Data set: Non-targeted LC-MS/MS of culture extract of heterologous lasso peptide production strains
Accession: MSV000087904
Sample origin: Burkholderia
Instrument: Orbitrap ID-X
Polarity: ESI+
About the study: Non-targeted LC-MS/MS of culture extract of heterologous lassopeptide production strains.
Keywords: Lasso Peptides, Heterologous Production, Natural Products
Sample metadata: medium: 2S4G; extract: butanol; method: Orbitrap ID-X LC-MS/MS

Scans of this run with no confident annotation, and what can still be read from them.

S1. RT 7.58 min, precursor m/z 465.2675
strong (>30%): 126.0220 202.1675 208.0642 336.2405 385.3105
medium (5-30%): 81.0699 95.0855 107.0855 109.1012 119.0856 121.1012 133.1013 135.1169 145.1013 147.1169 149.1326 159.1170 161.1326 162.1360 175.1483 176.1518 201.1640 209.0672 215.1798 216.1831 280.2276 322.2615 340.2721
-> Likely formula C26H44O7S ([M+H-2H2O]+, ion C26H41O5S+).
Annotated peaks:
m/z 385.3105 C26H41O2+
m/z 215.1798 C16H23+
m/z 201.1640 C15H21+
m/z 175.1483 C13H19+
m/z 161.1326 C12H17+
m/z 159.1170 C12H15+
m/z 149.1326 C11H17+
m/z 147.1169 C11H15+
m/z 145.1013 C11H13+
m/z 135.1169 C10H15+
m/z 133.1013 C10H13+
m/z 121.1012 C9H13+
m/z 119.0856 C9H11+
m/z 109.1012 C8H13+
m/z 107.0855 C8H11+
m/z 95.0855 C7H11+
m/z 81.0699 C6H9+
Candidates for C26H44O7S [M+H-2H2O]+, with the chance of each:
CC(CCC(=O)OCCS(=O)(=O)O)C1CCC2C3C(O)CC4CC(O)CCC4(C)C3CCC12C (in silico), p=0.14
CCOC(=O)CCC(C)C1CCC2C3C(O)CC4CC(OS(=O)(=O)O)CCC4(C)C3CCC12C (in silico), p=0.05
CCC1C(O)C2C3CCC(C(C)CCC(=O)OS(=O)(=O)O)C3(C)CCC2C2(C)CCC(O)CC12, p=0.03
something else, p=0.78

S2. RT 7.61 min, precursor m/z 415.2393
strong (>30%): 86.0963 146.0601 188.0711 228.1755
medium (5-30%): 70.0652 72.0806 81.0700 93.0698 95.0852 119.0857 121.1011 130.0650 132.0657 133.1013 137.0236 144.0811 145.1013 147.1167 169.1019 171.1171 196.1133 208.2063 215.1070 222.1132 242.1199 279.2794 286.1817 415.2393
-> By mass alone: 171.1171 C13H15+, 169.1019 C13H13+, 147.1167 C11H15+, 145.1013 C11H13+, 144.0811 C10H10N+, 133.1013 C10H13+, 132.0657 C5H10NO3+, 130.0650 C9H8N+, 121.1011 C9H13+, 119.0857 C9H11+, 95.0852 C7H11+, 93.0698 C7H9+, 86.0963 C5H12N+, 81.0700 C6H9+, 72.0806 C4H10N+, 70.0652 C4H8N+. Often a marker: 86.0963 (leucine or isoleucine immonium); isomers are possible. Tentative formulas, best first: C24H32FN2O3+ (97% of fragment height). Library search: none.

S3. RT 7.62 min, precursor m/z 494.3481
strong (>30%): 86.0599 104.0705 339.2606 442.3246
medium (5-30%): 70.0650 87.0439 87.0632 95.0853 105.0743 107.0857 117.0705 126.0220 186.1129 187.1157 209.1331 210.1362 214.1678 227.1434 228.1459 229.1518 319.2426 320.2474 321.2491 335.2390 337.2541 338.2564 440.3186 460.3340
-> Ion formula probably C28H48NO6+.

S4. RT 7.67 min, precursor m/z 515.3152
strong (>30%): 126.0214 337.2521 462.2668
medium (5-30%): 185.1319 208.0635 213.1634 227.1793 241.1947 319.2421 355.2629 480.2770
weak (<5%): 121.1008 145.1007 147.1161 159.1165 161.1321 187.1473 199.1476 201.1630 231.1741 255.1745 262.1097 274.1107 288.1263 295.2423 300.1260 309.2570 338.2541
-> Ion formula probably C26H47N2O6S+.
Annotated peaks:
m/z 480.2770 C26H42NO5S+
m/z 462.2668 C26H40NO4S+
m/z 355.2629 C24H35O2+
m/z 274.1107 C12H20NO4S+
m/z 241.1947 C18H25+
m/z 227.1793 C17H23+
m/z 213.1634 C16H21+
m/z 208.0635 C7H14NO4S+
m/z 199.1476 C15H19+
m/z 187.1473 C14H19+
m/z 185.1319 C14H17+
m/z 159.1165 C12H15+
m/z 126.0214 C2H8NO3S+

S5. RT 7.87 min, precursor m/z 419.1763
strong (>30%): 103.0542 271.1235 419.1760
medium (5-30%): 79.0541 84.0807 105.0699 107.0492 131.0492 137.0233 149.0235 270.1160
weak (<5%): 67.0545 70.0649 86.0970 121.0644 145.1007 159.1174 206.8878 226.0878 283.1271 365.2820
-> By mass alone: 107.0492 C7H7O+, 105.0699 C8H9+, 103.0542 C8H7+, 84.0807 C5H10N+, 79.0541 C6H7+. Often a marker: 84.0807 (lysine or pipecolate immonium); isomers are possible. No confident formula. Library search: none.

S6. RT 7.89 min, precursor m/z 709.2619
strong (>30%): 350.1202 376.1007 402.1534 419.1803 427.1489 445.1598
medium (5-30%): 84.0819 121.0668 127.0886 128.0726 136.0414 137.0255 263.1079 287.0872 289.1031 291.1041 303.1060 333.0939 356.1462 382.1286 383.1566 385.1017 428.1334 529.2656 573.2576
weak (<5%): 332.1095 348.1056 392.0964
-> Tentative formulas, best first: C36H41N2O13+ (83% of fragment height). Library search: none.

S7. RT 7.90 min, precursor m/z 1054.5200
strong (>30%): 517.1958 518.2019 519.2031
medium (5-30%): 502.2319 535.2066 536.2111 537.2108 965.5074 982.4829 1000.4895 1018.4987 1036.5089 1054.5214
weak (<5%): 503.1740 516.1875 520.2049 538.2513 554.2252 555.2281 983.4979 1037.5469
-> Neutral losses: H2O to 1036.5089, 2 H2O to 1018.4987, 3 H2O to 1000.4895. No confident formula. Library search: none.

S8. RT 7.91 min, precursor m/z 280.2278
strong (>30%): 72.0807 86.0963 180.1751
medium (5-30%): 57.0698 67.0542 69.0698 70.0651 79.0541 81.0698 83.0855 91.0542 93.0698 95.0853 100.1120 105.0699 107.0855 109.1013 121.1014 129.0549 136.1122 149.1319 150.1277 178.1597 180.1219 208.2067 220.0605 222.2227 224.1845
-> Ion formula probably C17H30NO2+.
Annotated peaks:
m/z 222.2227 C15H28N+
m/z 208.2067 C14H26N+
m/z 180.1751 C12H22N+
m/z 178.1597 C12H20N+
m/z 150.1277 C10H16N+
m/z 149.1319 C11H17+
m/z 136.1122 C9H14N+
m/z 121.1014 C9H13+
m/z 109.1013 C8H13+
m/z 107.0855 C8H11+
m/z 105.0699 C8H9+
m/z 100.1120 C6H14N+
m/z 95.0853 C7H11+
m/z 93.0698 C7H9+
m/z 91.0542 C7H7+
m/z 86.0963 C5H12N+
m/z 83.0855 C6H11+
m/z 81.0698 C6H9+
m/z 79.0541 C6H7+
m/z 72.0807 C4H10N+
m/z 70.0651 C4H8N+
m/z 69.0698 C5H9+
m/z 67.0542 C5H7+
m/z 57.0698 C4H9+

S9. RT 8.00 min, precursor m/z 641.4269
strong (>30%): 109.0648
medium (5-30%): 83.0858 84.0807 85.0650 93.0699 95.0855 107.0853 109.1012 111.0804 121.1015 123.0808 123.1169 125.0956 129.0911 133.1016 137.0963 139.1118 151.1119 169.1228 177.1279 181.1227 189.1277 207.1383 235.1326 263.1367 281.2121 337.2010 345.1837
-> By mass alone: 169.1228 C10H17O2+, 151.1119 C10H15O+, 139.1118 C9H15O+, 137.0963 C9H13O+, 133.1016 C10H13+, 129.0911 C7H13O2+, 123.1169 C9H15+, 123.0808 C8H11O+, 121.1015 C9H13+, 111.0804 C7H11O+, 109.1012 C8H13+, 109.0648 C7H9O+, 107.0853 C8H11+, 95.0855 C7H11+, 93.0699 C7H9+, 85.0650 C5H9O+, 84.0807 C5H10N+, 83.0858 C6H11+. Often a marker: 84.0807 (lysine or pipecolate immonium); isomers are possible. No confident formula. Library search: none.

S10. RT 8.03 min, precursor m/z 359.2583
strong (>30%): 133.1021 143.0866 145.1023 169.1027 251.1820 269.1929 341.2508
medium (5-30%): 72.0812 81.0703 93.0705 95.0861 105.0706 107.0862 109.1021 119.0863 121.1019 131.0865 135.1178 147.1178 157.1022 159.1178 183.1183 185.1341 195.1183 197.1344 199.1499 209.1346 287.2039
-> The ion is C23H35O3+.

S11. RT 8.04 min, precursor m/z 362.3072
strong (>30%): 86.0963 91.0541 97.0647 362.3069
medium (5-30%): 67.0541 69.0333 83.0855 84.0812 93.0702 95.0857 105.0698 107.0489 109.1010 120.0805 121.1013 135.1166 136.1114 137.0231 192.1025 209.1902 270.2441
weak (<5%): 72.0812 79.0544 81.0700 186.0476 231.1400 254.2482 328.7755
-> The ion is C23H40NO2+. A better scan would help confirm this.
Annotated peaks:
m/z 362.3069 C23H40NO2+ (precursor)
m/z 254.2482 C16H32NO+
m/z 209.1902 C14H25O+
m/z 192.1025 C11H14NO2+
m/z 136.1114 C9H14N+
m/z 135.1166 C10H15+
m/z 121.1013 C9H13+
m/z 120.0805 C8H10N+
m/z 109.1010 C8H13+
m/z 107.0489 C7H7O+
m/z 105.0698 C8H9+
m/z 97.0647 C6H9O+
m/z 95.0857 C7H11+
m/z 93.0702 C7H9+
m/z 91.0541 C7H7+
m/z 86.0963 C5H12N+
m/z 84.0812 C5H10N+
m/z 83.0855 C6H11+
m/z 81.0700 C6H9+
m/z 79.0544 C6H7+
m/z 72.0812 C4H10N+
m/z 69.0333 C4H5O+
m/z 67.0541 C5H7+

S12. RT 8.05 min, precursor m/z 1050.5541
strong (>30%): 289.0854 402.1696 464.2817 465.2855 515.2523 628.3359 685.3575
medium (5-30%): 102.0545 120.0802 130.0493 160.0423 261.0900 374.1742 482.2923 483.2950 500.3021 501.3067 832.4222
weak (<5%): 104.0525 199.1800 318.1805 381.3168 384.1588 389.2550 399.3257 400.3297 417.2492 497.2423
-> By mass alone: 130.0493 C5H8NO3+, 120.0802 C8H10N+, 102.0545 C4H8NO2+. No confident formula. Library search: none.

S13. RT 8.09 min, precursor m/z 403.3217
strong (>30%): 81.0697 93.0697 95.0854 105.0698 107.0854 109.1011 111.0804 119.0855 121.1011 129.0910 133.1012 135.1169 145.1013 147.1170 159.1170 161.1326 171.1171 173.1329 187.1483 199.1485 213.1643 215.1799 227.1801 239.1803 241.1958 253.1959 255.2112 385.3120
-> Likely CC(CCC(O)CCO)C1CCC2C3C(O)CC4CC(O)CCC4(C)C3CC(O)C12C or a close isomer (C26H46O5, [M+H-2H2O]+).
Annotated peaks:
m/z 255.2112 C19H27+
m/z 241.1958 C18H25+
m/z 227.1801 C17H23+
m/z 215.1799 C16H23+
m/z 213.1643 C16H21+
m/z 199.1485 C15H19+
m/z 187.1483 C14H19+
m/z 173.1329 C13H17+
m/z 171.1171 C13H15+
m/z 161.1326 C12H17+
m/z 159.1170 C12H15+
m/z 147.1170 C11H15+
m/z 145.1013 C11H13+
m/z 135.1169 C10H15+
m/z 133.1012 C10H13+
m/z 129.0910 C7H13O2+
m/z 121.1011 C9H13+
m/z 119.0855 C9H11+
m/z 111.0804 C7H11O+
m/z 109.1011 C8H13+
m/z 107.0854 C8H11+
m/z 105.0698 C8H9+
m/z 95.0854 C7H11+
m/z 93.0697 C7H9+
m/z 81.0697 C6H9+
Candidates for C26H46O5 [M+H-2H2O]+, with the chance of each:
CC(O)C(O)CCC(C)C1CCC2C3C(O)CC4CC(O)CCC4(C)C3CC(O)C12C, p=0.19
CC(CCC(O)CCO)C1CCC2C3C(O)CC4CC(O)CCC4(C)C3CC(O)C12C, p=0.13
something else, p=0.68

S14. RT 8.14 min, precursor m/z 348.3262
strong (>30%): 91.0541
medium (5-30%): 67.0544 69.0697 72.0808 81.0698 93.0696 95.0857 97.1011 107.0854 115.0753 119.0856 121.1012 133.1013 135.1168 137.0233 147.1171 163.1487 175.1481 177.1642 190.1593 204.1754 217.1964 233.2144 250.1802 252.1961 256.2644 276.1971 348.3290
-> Likely formula C23H42NO ([M]+, ion C23H42NO+).
Annotated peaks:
m/z 348.3290 C23H42NO+ (precursor)
m/z 256.2644 C16H34NO+
m/z 204.1754 C14H22N+
m/z 190.1593 C13H20N+
m/z 177.1642 C13H21+
m/z 175.1481 C13H19+
m/z 163.1487 C12H19+
m/z 147.1171 C11H15+
m/z 135.1168 C10H15+
m/z 133.1013 C10H13+
m/z 121.1012 C9H13+
m/z 119.0856 C9H11+
m/z 107.0854 C8H11+
m/z 97.1011 C7H13+
m/z 95.0857 C7H11+
m/z 93.0696 C7H9+
m/z 91.0541 C7H7+
m/z 81.0698 C6H9+
m/z 72.0808 C4H10N+
m/z 69.0697 C5H9+
m/z 67.0544 C5H7+

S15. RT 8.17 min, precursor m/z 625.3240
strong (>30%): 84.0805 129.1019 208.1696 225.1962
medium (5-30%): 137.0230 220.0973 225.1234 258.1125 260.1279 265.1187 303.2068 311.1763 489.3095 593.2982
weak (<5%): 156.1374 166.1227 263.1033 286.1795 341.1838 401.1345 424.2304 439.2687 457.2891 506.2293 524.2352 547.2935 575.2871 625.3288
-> Neutral losses: CH4O to 593.2982. By mass alone: 84.0805 C5H10N+. Often a marker: 84.0805 (lysine or pipecolate immonium); isomers are possible. No confident formula. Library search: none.

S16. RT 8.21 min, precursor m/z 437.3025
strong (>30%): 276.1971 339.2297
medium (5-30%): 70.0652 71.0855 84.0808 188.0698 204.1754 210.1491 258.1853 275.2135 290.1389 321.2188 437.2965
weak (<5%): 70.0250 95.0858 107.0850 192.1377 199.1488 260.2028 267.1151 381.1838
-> By mass alone: 84.0808 C5H10N+, 71.0855 C5H11+, 70.0652 C4H8N+. No confident formula. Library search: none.

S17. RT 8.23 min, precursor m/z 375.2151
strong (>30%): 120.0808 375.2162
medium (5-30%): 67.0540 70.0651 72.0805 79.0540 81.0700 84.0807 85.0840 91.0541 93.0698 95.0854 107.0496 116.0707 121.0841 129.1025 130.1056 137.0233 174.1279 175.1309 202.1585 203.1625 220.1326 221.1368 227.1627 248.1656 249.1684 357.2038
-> Neutral losses: H2O to 357.2038. By mass alone: 174.1279 C12H16N+, 129.1025 C6H13N2O+, 120.0808 C8H10N+, 116.0707 C5H10NO2+, 107.0496 C7H7O+, 95.0854 C7H11+, 93.0698 C7H9+, 91.0541 C7H7+, 84.0807 C5H10N+, 81.0700 C6H9+, 79.0540 C6H7+, 72.0805 C4H10N+, 70.0651 C4H8N+, 67.0540 C5H7+. Often a marker: 120.0808 (phenylalanine immonium), 91.0541 (benzyl or tropylium), 84.0807 (lysine or pipecolate immonium); isomers are possible. No confident formula. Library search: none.

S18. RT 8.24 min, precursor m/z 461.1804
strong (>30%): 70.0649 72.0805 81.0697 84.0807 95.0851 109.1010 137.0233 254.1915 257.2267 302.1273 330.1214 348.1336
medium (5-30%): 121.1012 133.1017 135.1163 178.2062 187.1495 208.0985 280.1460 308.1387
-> Likely formula C23H26N4O5 ([M+Na]+, ion C23H26N4NaO5+). Another ion of the same compound would help confirm this.
Annotated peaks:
m/z 348.1336 C20H18N3O3+
m/z 330.1214 C18H17N3NaO2+
m/z 308.1387 C18H18N3O2+
m/z 302.1273 C17H17N3NaO+
m/z 280.1460 C19H20O2+•
m/z 254.1915 C18H24N+
m/z 137.0233 C7H5O3+
m/z 135.1163 C10H15+
m/z 133.1017 C10H13+
m/z 121.1012 C9H13+
m/z 109.1010 C8H13+
m/z 95.0851 C7H11+
m/z 84.0807 C5H10N+
m/z 81.0697 C6H9+
m/z 72.0805 C4H10N+
m/z 70.0649 C4H8N+

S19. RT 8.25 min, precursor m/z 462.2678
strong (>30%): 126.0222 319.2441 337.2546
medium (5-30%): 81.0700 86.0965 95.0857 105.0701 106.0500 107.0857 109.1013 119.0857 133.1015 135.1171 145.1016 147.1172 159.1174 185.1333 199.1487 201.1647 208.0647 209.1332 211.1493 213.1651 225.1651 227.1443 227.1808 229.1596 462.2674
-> Ion formula probably C26H40NO4S+.
Annotated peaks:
m/z 462.2674 C26H40NO4S+ (precursor)
m/z 229.1596 C16H21O+
m/z 209.1332 C16H17+
m/z 208.0647 C7H14NO4S+
m/z 201.1647 C15H21+
m/z 199.1487 C15H19+
m/z 185.1333 C14H17+
m/z 159.1174 C12H15+
m/z 147.1172 C11H15+
m/z 145.1016 C11H13+
m/z 135.1171 C10H15+
m/z 133.1015 C10H13+
m/z 126.0222 C2H8NO3S+
m/z 119.0857 C9H11+
m/z 109.1013 C8H13+
m/z 107.0857 C8H11+
m/z 106.0500 C3H8NO3+
m/z 105.0701 C8H9+
m/z 95.0857 C7H11+
m/z 86.0965 C5H12N+
m/z 81.0700 C6H9+
